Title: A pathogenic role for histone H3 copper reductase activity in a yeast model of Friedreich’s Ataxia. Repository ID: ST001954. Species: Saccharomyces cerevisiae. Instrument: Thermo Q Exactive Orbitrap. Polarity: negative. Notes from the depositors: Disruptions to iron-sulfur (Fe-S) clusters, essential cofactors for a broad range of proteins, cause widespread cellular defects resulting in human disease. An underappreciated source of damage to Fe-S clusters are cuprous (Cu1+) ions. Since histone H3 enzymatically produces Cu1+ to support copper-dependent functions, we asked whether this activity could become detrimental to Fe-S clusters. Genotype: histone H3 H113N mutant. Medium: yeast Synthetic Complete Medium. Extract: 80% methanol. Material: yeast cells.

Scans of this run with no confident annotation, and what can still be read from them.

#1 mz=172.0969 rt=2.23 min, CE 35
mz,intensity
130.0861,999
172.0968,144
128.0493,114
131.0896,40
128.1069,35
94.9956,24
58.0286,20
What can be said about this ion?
Ion formula probably C8H14NO3-. This spectrum alone may not be enough to confirm it.

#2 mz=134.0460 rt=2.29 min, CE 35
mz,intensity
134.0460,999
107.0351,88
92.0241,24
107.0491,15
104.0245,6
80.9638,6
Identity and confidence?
Ranked ion formulas (unconfirmed): C4H8NO4- 0.33. Neutral losses: HCN to 107.0351. By mass alone: 107.0351 C3H7O4-.

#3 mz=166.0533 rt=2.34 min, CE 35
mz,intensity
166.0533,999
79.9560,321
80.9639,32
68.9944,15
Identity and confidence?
Reads as inorganic or metal-containing ion. A better scan would help confirm this.

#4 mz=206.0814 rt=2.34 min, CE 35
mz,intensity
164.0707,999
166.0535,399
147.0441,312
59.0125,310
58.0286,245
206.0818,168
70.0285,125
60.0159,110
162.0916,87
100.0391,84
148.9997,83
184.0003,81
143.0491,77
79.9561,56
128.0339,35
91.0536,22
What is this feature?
Ion formula probably C11H12NO3-. This spectrum alone may not be enough to confirm it.

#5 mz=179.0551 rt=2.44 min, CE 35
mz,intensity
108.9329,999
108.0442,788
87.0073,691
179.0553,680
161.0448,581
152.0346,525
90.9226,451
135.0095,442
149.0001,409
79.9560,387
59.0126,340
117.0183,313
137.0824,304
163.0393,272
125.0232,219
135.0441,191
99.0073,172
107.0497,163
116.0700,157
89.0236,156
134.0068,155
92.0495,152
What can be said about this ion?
Neutral losses: H2O to 161.0448. The spectrum may be mixed.

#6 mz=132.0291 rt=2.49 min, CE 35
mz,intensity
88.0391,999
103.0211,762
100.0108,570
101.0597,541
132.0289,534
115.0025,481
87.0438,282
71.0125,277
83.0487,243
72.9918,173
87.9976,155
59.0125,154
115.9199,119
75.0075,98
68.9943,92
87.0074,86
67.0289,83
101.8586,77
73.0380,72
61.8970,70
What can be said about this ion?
Neutral losses: NH3 to 115.0025, CO2 to 88.0391.

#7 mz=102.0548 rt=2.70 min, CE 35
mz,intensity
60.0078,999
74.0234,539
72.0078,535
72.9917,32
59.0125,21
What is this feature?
Neutral losses: C2H4 to 74.0234, C3H6 to 60.0078.

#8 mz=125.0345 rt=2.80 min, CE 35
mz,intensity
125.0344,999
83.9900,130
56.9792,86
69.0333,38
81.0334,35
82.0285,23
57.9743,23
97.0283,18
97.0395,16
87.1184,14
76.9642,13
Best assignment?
Neutral losses: CO to 97.0395, HNCO to 82.0285.

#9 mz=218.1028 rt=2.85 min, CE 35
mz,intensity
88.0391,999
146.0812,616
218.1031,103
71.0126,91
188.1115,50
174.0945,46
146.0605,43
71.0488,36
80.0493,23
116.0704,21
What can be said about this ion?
Ion formula C9H16NO5-; adduct and structure open.

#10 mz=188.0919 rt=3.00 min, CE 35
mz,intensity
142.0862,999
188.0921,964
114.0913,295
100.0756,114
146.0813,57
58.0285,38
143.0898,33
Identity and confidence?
Neutral losses: CH2O2 to 142.0862, C2H2O3 to 114.0913.

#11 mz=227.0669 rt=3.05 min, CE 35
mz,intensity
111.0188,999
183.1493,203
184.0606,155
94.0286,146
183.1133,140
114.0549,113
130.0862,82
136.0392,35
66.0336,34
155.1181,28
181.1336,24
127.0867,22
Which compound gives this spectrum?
Ion formula C9H11N2O5-; adduct and structure open.

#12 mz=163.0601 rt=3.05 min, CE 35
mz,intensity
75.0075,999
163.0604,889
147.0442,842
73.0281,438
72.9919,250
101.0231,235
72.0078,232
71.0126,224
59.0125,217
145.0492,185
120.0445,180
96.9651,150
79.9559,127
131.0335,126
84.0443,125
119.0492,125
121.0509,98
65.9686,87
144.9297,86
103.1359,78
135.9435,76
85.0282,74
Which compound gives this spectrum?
Neutral losses: H2O to 145.0492, CH4O to 131.0335.

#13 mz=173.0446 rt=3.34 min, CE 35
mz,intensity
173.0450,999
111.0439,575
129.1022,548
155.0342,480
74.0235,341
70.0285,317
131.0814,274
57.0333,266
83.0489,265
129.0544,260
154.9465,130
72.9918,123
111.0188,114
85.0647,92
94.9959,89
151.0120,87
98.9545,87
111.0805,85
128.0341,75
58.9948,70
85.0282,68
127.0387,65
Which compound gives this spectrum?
Ion formula probably C7H9O5-. This spectrum alone may not be enough to confirm it.

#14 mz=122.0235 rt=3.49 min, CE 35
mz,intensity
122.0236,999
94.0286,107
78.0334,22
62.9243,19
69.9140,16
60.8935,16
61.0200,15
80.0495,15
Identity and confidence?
Neutral losses: CO to 94.0286, CO2 to 78.0334.

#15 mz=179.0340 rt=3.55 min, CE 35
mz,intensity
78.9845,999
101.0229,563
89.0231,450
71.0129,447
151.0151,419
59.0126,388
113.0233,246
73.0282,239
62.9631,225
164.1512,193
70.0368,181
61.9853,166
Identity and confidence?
Ion formula probably C9H7O4-. This spectrum alone may not be enough to confirm it.

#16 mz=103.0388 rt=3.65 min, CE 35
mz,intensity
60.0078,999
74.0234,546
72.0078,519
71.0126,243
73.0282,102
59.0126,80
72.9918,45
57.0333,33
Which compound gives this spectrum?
Neutral losses: CH2O to 73.0282, CH4O to 71.0126.

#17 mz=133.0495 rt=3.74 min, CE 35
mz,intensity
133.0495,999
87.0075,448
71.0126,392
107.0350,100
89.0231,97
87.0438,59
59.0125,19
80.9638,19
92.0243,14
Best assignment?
Neutral losses: CH2O2 to 87.0438, C2H6O to 87.0075. By mass alone: 107.0350 C3H7O4-.

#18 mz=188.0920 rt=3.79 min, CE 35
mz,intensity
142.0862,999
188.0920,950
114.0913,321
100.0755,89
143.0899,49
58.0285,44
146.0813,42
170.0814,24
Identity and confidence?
Neutral losses: CH2O2 to 142.0862, C2H2O3 to 114.0913.

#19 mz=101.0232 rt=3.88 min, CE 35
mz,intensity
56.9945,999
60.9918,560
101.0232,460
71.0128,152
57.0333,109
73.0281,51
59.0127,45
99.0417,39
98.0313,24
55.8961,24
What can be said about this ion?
Unassigned. The spectrum may be mixed.

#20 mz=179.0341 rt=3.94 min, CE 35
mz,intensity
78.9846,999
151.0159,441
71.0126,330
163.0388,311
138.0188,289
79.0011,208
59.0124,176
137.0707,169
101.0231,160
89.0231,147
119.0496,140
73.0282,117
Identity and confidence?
Ion formula probably C9H7O4-. This spectrum alone may not be enough to confirm it. Much of the strong signal is not assigned to this ion.

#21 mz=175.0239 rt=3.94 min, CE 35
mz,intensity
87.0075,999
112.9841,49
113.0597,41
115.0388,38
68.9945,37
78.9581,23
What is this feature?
Ion formula C6H7O6-; adduct and structure open.

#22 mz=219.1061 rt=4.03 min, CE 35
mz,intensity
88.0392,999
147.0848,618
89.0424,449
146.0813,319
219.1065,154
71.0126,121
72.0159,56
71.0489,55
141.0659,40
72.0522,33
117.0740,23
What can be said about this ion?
Ion formula probably C9H16NO5-. The selected precursor is its M+1 isotope peak.
